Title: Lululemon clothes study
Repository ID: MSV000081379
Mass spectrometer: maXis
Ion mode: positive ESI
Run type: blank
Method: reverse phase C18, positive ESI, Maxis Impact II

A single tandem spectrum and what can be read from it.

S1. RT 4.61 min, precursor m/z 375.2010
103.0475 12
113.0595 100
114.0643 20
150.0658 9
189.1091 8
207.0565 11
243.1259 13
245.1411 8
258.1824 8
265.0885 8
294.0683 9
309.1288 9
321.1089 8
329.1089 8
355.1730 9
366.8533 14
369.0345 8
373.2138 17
Ion formula probably C18H31O8+.
Fragment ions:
245.1411 = C12H21O5+
113.0595 = C6H9O2+
